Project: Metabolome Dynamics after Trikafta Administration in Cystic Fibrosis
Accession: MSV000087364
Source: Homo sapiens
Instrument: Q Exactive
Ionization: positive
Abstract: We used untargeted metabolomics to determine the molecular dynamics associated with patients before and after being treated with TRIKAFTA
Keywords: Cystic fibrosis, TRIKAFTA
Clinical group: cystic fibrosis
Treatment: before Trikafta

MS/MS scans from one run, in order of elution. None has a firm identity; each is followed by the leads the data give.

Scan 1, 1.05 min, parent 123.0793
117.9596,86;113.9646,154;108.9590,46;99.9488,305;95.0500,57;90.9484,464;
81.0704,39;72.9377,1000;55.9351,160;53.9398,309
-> Tentative composition C8H11O+. Some main peaks are unassigned, so the spectrum may be mixed.

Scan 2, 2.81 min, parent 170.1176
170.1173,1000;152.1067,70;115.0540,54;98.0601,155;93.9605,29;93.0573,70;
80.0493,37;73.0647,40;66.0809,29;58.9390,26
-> Ion C9H16NO2+, likely [M+H]+ of C9H15NO2; structure open.
Annotated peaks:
- m/z 73.0647 C4H9O+
- m/z 80.0493 C5H6N+
- m/z 93.0573 C6H7N+•
- m/z 98.0601 C5H8NO+
- m/z 152.1067 C9H14NO+
- m/z 170.1173 C9H16NO2+ (precursor)
Candidates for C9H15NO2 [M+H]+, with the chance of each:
- CC12CCC(=O)N1CCCCO2, p=11%
- none of these, p=89%

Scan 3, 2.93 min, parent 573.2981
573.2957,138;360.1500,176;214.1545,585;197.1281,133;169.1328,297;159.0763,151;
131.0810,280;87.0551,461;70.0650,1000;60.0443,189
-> Tentative composition C23H41N8O9+. This ion alone may not settle the call.
Annotated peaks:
- m/z 60.0443 C2H6NO+
- m/z 70.0650 C4H8N+
- m/z 87.0551 C3H7N2O+
- m/z 131.0810 C5H11N2O2+
- m/z 159.0763 C6H11N2O3+
- m/z 169.1328 C9H17N2O+
- m/z 197.1281 C10H17N2O2+
- m/z 214.1545 C10H20N3O2+
- m/z 360.1500 C13H22N5O7+
- m/z 573.2957 C23H41N8O9+ (precursor)

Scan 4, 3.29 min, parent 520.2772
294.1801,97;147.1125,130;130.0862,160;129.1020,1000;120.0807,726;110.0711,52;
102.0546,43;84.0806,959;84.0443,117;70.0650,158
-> Tentative composition C25H38N5O7+.
Annotated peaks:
- m/z 70.0650 C4H8N+
- m/z 84.0443 C4H6NO+
- m/z 84.0806 C5H10N+
- m/z 102.0546 C4H8NO2+
- m/z 110.0711 C5H8N3+
- m/z 120.0807 C8H10N+
- m/z 129.1020 C6H13N2O+
- m/z 130.0862 C6H12NO2+
- m/z 147.1125 C6H15N2O2+
- m/z 294.1801 C15H24N3O3+

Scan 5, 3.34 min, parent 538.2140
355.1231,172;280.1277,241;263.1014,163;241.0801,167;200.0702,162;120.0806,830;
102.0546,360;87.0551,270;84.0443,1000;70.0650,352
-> Small ions: 120.0806 C8H10N+, 102.0546 C4H8NO2+, 87.0551 C3H7N2O+, 84.0443 C4H6NO+, 70.0650 C4H8N+. Often a marker: 120.0806 (phenylalanine immonium), 84.0443 (glutamate or glutamine fragment), 70.0650 (proline immonium); isomers are possible. Formula: undetermined. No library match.

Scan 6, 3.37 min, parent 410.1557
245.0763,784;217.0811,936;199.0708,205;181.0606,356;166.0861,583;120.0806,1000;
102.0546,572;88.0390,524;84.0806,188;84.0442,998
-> Tentatively Asp-Glu-Phe, NC(CC(=O)O)C(=O)NC(CCC(=O)O)C(=O)NC(Cc1ccccc1)C(=O)O or a related isomer (C18H23N3O8, [M+H]+).
Annotated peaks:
- m/z 84.0442 C4H6NO+
- m/z 84.0806 C5H10N+
- m/z 88.0390 C3H6NO2+
- m/z 102.0546 C4H8NO2+
- m/z 120.0806 C8H10N+
- m/z 166.0861 C9H12NO2+
- m/z 181.0606 C8H9N2O3+
- m/z 199.0708 C8H11N2O4+
- m/z 217.0811 C8H13N2O5+
- m/z 245.0763 C9H13N2O6+
Candidates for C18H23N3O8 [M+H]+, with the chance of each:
- Asp-Glu-Phe, NC(CC(=O)O)C(=O)NC(CCC(=O)O)C(=O)NC(Cc1ccccc1)C(=O)O, p=62%
- none of these, p=38%

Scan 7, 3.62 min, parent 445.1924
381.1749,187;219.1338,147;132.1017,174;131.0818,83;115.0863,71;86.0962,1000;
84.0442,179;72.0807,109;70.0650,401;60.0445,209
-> Ion C18H29N4O9+, likely [M+H]+ of C18H28N4O9; structure open. Class: Polypeptides.
Annotated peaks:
- m/z 60.0445 C2H6NO+
- m/z 70.0650 C4H8N+
- m/z 72.0807 C4H10N+
- m/z 84.0442 C4H6NO+
- m/z 86.0962 C5H12N+
- m/z 115.0863 C5H11N2O+
- m/z 131.0818 C5H11N2O2+
- m/z 132.1017 C6H14NO2+
- m/z 219.1338 C9H19N2O4+
- m/z 381.1749 C17H25N4O6+
Candidates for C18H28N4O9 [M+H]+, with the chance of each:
- CCC(C)C(NC(=O)C(CO)NC(=O)C(CC(=O)O)NC(=O)C1CCC(=O)N1)C(=O)O (in silico), p=16%
- none of these, p=84%

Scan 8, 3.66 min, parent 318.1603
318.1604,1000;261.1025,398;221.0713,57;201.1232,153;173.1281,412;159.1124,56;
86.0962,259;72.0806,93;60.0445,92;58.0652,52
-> Small ions: 86.0962 C5H12N+, 72.0806 C4H10N+, 60.0445 C2H6NO+, 58.0652 C3H8N+. Often a marker: 86.0962 (leucine or isoleucine immonium); isomers are possible. Formula: undetermined. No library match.

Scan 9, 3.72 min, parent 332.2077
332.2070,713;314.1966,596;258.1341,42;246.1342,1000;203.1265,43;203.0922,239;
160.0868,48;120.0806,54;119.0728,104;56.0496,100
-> Tentatively CCC(C(C)O)n1ncn(-c2ccc(N3CCNCC3)cc2)c1=O or a related isomer (C17H25N5O2, [M+H]+). Class: Diazinanes.
Annotated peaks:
- m/z 56.0496 C3H6N+
- m/z 119.0728 C8H9N+•
- m/z 120.0806 C8H10N+
- m/z 160.0868 C9H10N3+
- m/z 203.0922 C10H11N4O+
- m/z 246.1342 C12H16N5O+
- m/z 258.1341 C13H16N5O+
- m/z 314.1966 C17H24N5O+
- m/z 332.2070 C17H26N5O2+ (precursor)
Candidates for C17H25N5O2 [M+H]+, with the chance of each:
- CCC(C(C)O)n1ncn(-c2ccc(N3CCNCC3)cc2)c1=O, p=18%
- CCC(O)C(C)n1ncn(-c2ccc(N3CCNCC3)cc2)c1=O, p=13%
- none of these, p=69%

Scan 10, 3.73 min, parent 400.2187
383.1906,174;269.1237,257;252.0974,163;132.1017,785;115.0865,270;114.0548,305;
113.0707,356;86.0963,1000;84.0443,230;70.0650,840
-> Ion C17H30N5O6+, likely [M+H]+ of C17H29N5O6; structure open.
Annotated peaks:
- m/z 70.0650 C4H8N+
- m/z 84.0443 C4H6NO+
- m/z 86.0963 C5H12N+
- m/z 113.0707 C5H9N2O+
- m/z 114.0548 C5H8NO2+
- m/z 115.0865 C5H11N2O+
- m/z 132.1017 C6H14NO2+
- m/z 252.0974 C11H14N3O4+
- m/z 269.1237 C11H17N4O4+
- m/z 383.1906 C17H27N4O6+
Candidates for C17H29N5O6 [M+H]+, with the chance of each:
- CC(C)CC(NC(=O)C(CCCNC(N)=O)NC(=O)C1CCC(=O)N1)C(=O)O (in silico), p=9%
- CCC(C)C(NC(=O)C(CCCNC(N)=O)NC(=O)C1CCC(=O)N1)C(=O)O (in silico), p=7%
- none of these, p=84%

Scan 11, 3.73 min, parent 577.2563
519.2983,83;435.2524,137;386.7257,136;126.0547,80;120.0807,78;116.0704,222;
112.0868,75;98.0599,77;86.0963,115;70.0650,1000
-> Small ions: 120.0807 C8H10N+, 116.0704 C5H10NO2+, 86.0963 C5H12N+, 70.0650 C4H8N+. Often a marker: 70.0650 (proline immonium); isomers are possible. Formula: undetermined. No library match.

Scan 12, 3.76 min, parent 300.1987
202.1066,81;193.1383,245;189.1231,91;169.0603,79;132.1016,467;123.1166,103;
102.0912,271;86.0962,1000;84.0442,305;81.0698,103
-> Small ions: 123.1166 C9H15+, 102.0912 C5H12NO+, 86.0962 C5H12N+, 84.0442 C4H6NO+, 81.0698 C6H9+. Often a marker: 86.0962 (leucine or isoleucine immonium), 84.0442 (glutamate or glutamine fragment); isomers are possible. Ranked ion formulas (unconfirmed): C16H30NO2S+ (60% of fragment height). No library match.

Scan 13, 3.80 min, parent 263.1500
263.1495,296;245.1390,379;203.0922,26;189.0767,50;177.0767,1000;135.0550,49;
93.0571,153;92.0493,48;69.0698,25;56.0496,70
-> Ion C13H19N4O2+, likely [M+H]+ of C13H18N4O2; structure open.
Annotated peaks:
- m/z 56.0496 C3H6N+
- m/z 92.0493 C6H6N+
- m/z 93.0571 C6H7N+•
- m/z 135.0550 C7H7N2O+
- m/z 177.0767 C8H9N4O+
- m/z 189.0767 C9H9N4O+
- m/z 245.1390 C13H17N4O+
- m/z 263.1495 C13H19N4O2+ (precursor)

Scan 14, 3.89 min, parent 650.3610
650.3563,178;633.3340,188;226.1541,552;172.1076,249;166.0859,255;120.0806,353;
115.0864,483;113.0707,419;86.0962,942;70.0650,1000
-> Ion C29H48N9O8+, likely [M+H]+ of C29H47N9O8; structure open.
Annotated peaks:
- m/z 70.0650 C4H8N+
- m/z 86.0962 C5H12N+
- m/z 113.0707 C5H9N2O+
- m/z 115.0864 C5H11N2O+
- m/z 120.0806 C8H10N+
- m/z 166.0859 C9H12NO2+
- m/z 172.1076 C7H14N3O2+
- m/z 226.1541 C11H20N3O2+
- m/z 633.3340 C29H45N8O8+
- m/z 650.3563 C29H48N9O8+ (precursor)

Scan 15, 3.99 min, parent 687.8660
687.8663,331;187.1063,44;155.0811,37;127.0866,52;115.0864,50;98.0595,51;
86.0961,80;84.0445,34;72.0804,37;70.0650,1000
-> Small ions: 127.0866 C6H11N2O+, 115.0864 C5H11N2O+, 86.0961 C5H12N+, 70.0650 C4H8N+. Often a marker: 70.0650 (proline immonium); isomers are possible. Formula: undetermined. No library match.

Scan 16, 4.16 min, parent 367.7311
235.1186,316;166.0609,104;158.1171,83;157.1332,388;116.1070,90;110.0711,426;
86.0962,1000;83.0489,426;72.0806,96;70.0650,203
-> Small ions: 116.1070 C6H14NO+, 86.0962 C5H12N+, 72.0806 C4H10N+, 70.0650 C4H8N+. Often a marker: 86.0962 (leucine or isoleucine immonium), 70.0650 (proline immonium); isomers are possible. Formula: undetermined. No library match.

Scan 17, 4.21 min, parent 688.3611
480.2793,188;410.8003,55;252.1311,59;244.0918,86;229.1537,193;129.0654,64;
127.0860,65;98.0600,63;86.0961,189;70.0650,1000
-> Small ions: 129.0654 C5H9N2O2+, 98.0600 C5H8NO+, 86.0961 C5H12N+, 70.0650 C4H8N+. Often a marker: 86.0961 (leucine or isoleucine immonium), 70.0650 (proline immonium); isomers are possible. Formula: undetermined. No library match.

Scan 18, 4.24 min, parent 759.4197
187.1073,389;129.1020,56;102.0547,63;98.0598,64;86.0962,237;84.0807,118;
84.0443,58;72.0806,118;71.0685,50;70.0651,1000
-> Small ions: 102.0547 C4H8NO2+, 86.0962 C5H12N+, 84.0807 C5H10N+, 84.0443 C4H6NO+, 72.0806 C4H10N+, 70.0651 C4H8N+. Often a marker: 70.0651 (proline immonium); isomers are possible. Formula: undetermined. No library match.

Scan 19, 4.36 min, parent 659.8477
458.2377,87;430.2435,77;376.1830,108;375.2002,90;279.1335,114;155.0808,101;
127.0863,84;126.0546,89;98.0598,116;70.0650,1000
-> Small ions: 70.0650 C4H8N+. Often a marker: 70.0650 (proline immonium); isomers are possible. Formula: undetermined. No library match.

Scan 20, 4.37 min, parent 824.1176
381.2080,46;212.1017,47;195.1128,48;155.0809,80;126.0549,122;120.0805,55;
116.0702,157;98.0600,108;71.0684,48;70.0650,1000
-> Small ions: 126.0549 C6H8NO2+, 120.0805 C8H10N+, 116.0702 C5H10NO2+, 98.0600 C5H8NO+, 70.0650 C4H8N+. Often a marker: 70.0650 (proline immonium); isomers are possible. Formula: undetermined. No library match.

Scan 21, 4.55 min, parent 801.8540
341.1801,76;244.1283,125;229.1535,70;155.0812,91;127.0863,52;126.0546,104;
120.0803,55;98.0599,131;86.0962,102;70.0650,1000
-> Small ions: 155.0812 C7H11N2O2+, 120.0803 C8H10N+, 86.0962 C5H12N+, 70.0650 C4H8N+. Often a marker: 70.0650 (proline immonium); isomers are possible. Formula: undetermined. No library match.

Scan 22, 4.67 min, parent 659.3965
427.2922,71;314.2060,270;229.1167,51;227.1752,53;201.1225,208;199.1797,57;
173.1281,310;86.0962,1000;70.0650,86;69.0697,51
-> Small ions: 86.0962 C5H12N+, 70.0650 C4H8N+, 69.0697 C5H9+. Often a marker: 86.0962 (leucine or isoleucine immonium); isomers are possible. Formula: undetermined. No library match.

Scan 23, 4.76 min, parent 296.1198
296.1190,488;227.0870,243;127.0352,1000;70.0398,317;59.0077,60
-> Tentatively OCC1COC(Cn2cncn2)(c2ccc(F)cc2F)C1 (C14H15F2N3O2, [M+H]+). Class: Benzene and substituted derivatives.
Annotated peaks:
- m/z 127.0352 C7H5F2+
- m/z 227.0870 C12H13F2O2+
- m/z 296.1190 C14H16F2N3O2+ (precursor)
Candidates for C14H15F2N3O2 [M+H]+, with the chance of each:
- OCC1COC(Cn2cncn2)(c2ccc(F)cc2F)C1, p=69%
- none of these, p=31%

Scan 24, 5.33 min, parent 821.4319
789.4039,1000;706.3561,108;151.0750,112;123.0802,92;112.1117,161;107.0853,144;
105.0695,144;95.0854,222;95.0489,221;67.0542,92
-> Ion C44H61N4O11+, likely [M+H]+ of C44H60N4O11; structure open.
Annotated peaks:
- m/z 67.0542 C5H7+
- m/z 95.0489 C6H7O+
- m/z 95.0854 C7H11+
- m/z 105.0695 C8H9+
- m/z 107.0853 C8H11+
- m/z 112.1117 C7H14N+
- m/z 123.0802 C8H11O+
- m/z 151.0750 C9H11O2+
- m/z 706.3561 C40H52NO10+
- m/z 789.4039 C43H57N4O10+
Candidates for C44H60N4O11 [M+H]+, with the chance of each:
- CCCN(CCC)c1nc2c([nH]1)c1c(O)c3c(O)c(C)c4c(c32)C(=O)C(C)(OC=CC(OC)C(C)C(OC(C)=O)C(C)C(O)C(C)C(O)C(C)C=CC=C(C)C(=O)N1)O4, p=21%
- COC1C=COC2(C)Oc3c(C)c(O)c4c(O)c(c(C=NN5CCN(C)CC5)c(C)c4c3C2=O)NC(=O)C(C)=CC=CC(C)C(O)C(C)C(O)C(C)C(OC(C)=O)C1C, p=21%
- COC1C=COC2(C)Oc3c(C)c(O)c4c(O)c(c5[nH]c(N(C(C)C)C(C)C)nc5c4c3C2=O)NC(=O)C(C)=CC=CC(C)C(O)C(C)C(O)C(C)C(OC(C)=O)C1C, p=17%
- none of these, p=41%

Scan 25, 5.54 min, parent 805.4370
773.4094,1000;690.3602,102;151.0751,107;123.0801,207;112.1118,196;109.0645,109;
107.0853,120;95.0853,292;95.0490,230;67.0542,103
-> [M+H]+ of C44H60N4O10, probably COC1C=COC2(C)Oc3c(C)c(O)c4c(O)c(c5c(c4c3C2=O)=NC2(CCN(CC(C)C)CC2)N=5)NC(=O)C(C)=CC=CC(C)C(O)C(C)C(O)C(C)C(O)C1C.
Annotated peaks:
- m/z 67.0542 C5H7+
- m/z 95.0490 C6H7O+
- m/z 95.0853 C7H11+
- m/z 107.0853 C8H11+
- m/z 109.0645 C7H9O+
- m/z 112.1118 C7H14N+
- m/z 123.0801 C8H11O+
- m/z 151.0751 C9H11O2+
- m/z 690.3602 C40H52NO9+
- m/z 773.4094 C43H57N4O9+
Candidates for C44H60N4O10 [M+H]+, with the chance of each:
- COC1C=COC2(C)Oc3c(C)c(O)c4c(O)c(c5c(c4c3C2=O)=NC2(CCN(CC(C)C)CC2)N=5)NC(=O)C(C)=CC=CC(C)C(O)C(C)C(O)C(C)C(O)C1C, p=70%
- CCC(C)N1CCC2(CC1)N=c1c(c3c4c5c(C)c(O)c3c(O)c1=NC(=O)C(C)=CC=CC(C)C(O)C(C)C(O)C(C)C(O)C(C)C(OC)C=COC(C)(O5)C4=O)N2, p=8%
- none of these, p=22%

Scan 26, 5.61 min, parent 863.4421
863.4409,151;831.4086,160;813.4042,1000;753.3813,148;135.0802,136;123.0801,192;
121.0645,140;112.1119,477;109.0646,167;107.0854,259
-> Tentatively COC1C=COC2(C)Oc3c(CO)c(O)c4c(O)c(c5c(c4c3C2=O)=NC2(CCN(CC(C)C)CC2)N=5)NC(=O)C(C)=CC=CC(C)C(O)C(C)C(O)C(C)C(OC(C)=O)C1C or a related isomer (C46H62N4O12, [M+H]+).
Annotated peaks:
- m/z 107.0854 C8H11+
- m/z 109.0646 C7H9O+
- m/z 112.1119 C7H14N+
- m/z 121.0645 C8H9O+
- m/z 123.0801 C8H11O+
- m/z 135.0802 C9H11O+
- m/z 813.4042 C45H57N4O10+
- m/z 863.4409 C46H63N4O12+ (precursor)
Candidates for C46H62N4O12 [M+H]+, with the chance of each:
- COC1C=COC2(C)Oc3c(C)c(O)c4c(O)c(c5c(c4c3C2=O)=NC2(CC[N+]([O-])(CC(C)C)CC2)N=5)NC(=O)C(C)=CC=CC(C)C(O)C(C)C(O)C(C)C(OC(C)=O)C1C, p=8%
- COC1C=COC2(C)Oc3c(C)c(O)c4c(O)c(c5c(c4c3C2=O)NC2(CC[N+]([O-])(CC(C)C)CC2)N=5)=NC(=O)C(C)=CC=CC(C)C(O)C(C)C(O)C(C)C(OC(C)=O)C1C, p=7%
- COC1C=COC2(C)Oc3c(CO)c(O)c4c(O)c(c5c(c4c3C2=O)=NC2(CCN(CC(C)C)CC2)N=5)NC(=O)C(C)=CC=CC(C)C(O)C(C)C(O)C(C)C(OC(C)=O)C1C, p=5%
- none of these, p=80%

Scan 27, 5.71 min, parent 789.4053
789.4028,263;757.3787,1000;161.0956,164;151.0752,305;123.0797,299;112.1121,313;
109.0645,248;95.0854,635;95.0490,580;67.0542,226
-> Tentatively COC1C=COC2(C)Oc3c(C)c(O)c4c(O)c(c5c(c4c3C2=N)=NC2(CCCCC2)N=5)NC(=O)C(C)=CC=CC(C)C(O)C(C)C(O)C(C)C(OC(C)=O)C1C (C43H56N4O10, [M+H]+).
Annotated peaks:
- m/z 67.0542 C5H7+
- m/z 95.0490 C6H7O+
- m/z 95.0854 C7H11+
- m/z 109.0645 C7H9O+
- m/z 112.1121 C7H14N+
- m/z 123.0797 C8H11O+
- m/z 151.0752 C9H11O2+
- m/z 161.0956 C11H13O+
- m/z 757.3787 C42H53N4O9+
- m/z 789.4028 C43H57N4O10+ (precursor)
Candidates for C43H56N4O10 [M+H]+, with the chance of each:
- COC1C=COC2(C)Oc3c(C)c(O)c4c(O)c(c5c(c4c3C2=N)=NC2(CCCCC2)N=5)NC(=O)C(C)=CC=CC(C)C(O)C(C)C(O)C(C)C(OC(C)=O)C1C, p=57%
- none of these, p=43%

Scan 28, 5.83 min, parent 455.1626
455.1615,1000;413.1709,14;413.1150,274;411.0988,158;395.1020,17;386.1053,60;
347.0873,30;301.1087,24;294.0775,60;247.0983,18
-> Ion C27H24ClN4O+, likely [M+H]+ of C27H23ClN4O; structure open.
Annotated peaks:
- m/z 294.0775 C17H13ClN3+
- m/z 386.1053 C23H17ClN3O+
- m/z 411.0988 C24H16ClN4O+
- m/z 413.1150 C24H18ClN4O+
- m/z 455.1615 C27H24ClN4O+ (precursor)
Candidates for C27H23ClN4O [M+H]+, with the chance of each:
- CC(C)N=c1cc2n(-c3ccc(Cl)cc3)c3ccccc3nc-2cc1Nc1ccc(O)cc1, p=29%
- CC(C)N=c1cc2n(-c3ccc(Cl)cc3)c3cccc(O)c3nc-2cc1Nc1ccccc1 (in silico), p=4%
- CC(C)N=c1cc2n(-c3ccc(Cl)c(O)c3)c3ccccc3nc-2cc1Nc1ccccc1 (in silico), p=4%
- none of these, p=63%

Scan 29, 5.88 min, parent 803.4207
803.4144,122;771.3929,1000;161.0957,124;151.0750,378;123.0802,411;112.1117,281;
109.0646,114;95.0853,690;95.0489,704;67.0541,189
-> Tentatively COC1C=COC2(C)Oc3c(C)c(O)c4c(O)c(c5c(c4c3C2=O)=NC2(CCN(CC(C)C)CC2)N=5)NC(=O)C(C)=CC=CC(C)C(O)C(C)C(O)C(C)C(=O)C1C or a related isomer (C44H58N4O10, [M+H]+).
Annotated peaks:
- m/z 67.0541 C5H7+
- m/z 95.0489 C6H7O+
- m/z 95.0853 C7H11+
- m/z 109.0646 C7H9O+
- m/z 112.1117 C7H14N+
- m/z 123.0802 C8H11O+
- m/z 151.0750 C9H11O2+
- m/z 161.0957 C11H13O+
- m/z 771.3929 C43H55N4O9+
- m/z 803.4144 C44H59N4O10+ (precursor)
Candidates, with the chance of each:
- COC1C=COC2(C)Oc3c(C)c(O)c4c(O)c(c5c(c4c3C2=O)=NC2(CCN(CC(C)C)CC2)N=5)NC(=O)C(C)=CC=CC(C)C(O)C(C)C(O)C(C)C(=O)C1C as [M+H]+, p=39%
- COC1C=COC2(C)Oc3c(C)c(O)c4c(O)c(c5c(c4c3C2=O)NC2(CCN(CC(C)C)CC2)N=5)=NC(=O)C(C)=CCCC(C)C23OC(O2)(C(C)C(O)C1C)C3C as [M+H]+, p=13%
- COC1C=COC2(C)Oc3c(C)c(O)c4c(O)c(c5c(c4c3C2=O)=NC2(CCN(CC(C)C)CC2)N=5)NC(=O)C(C)=CC=CC(C)C(O)C(CO)C(O)C(C)C(O)C1C as [M+H-H2O]+, p=9%
- COC1C=COC2(C)Oc3c(C)c(O)c4c(O)c(c5c(c4c3C2=O)NC2(CCN(CC(C)C)CC2)N=5)=NC(=O)C(C)=CC=CC(C)C(O)C(C)C(O)C(C)C(=O)C1C as [M+H]+ (in silico), p=4%
- none of these, p=35%

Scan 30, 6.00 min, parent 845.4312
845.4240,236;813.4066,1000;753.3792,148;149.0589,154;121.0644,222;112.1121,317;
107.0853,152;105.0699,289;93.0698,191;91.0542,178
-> Ion C46H61N4O11+, likely [M+H]+ of C46H60N4O11; structure open.
Annotated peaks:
- m/z 91.0542 C7H7+
- m/z 93.0698 C7H9+
- m/z 105.0699 C8H9+
- m/z 107.0853 C8H11+
- m/z 112.1121 C7H14N+
- m/z 121.0644 C8H9O+
- m/z 149.0589 C9H9O2+
- m/z 753.3792 C40H55N3O11+•
- m/z 813.4066 C45H57N4O10+
- m/z 845.4240 C46H61N4O11+ (precursor)
Candidates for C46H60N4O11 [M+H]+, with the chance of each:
- C=C1C=CC=C(C)C(=O)Nc2c(O)c3c(O)c(C)c4c(c3c3c2=NC2(CCN(CC(C)C)CC2)N=3)C(=O)C(C)(OC=CC(OC)C(C)C(OC(C)=O)C(C)C(O)C(C)C1O)O4, p=43%
- none of these, p=57%
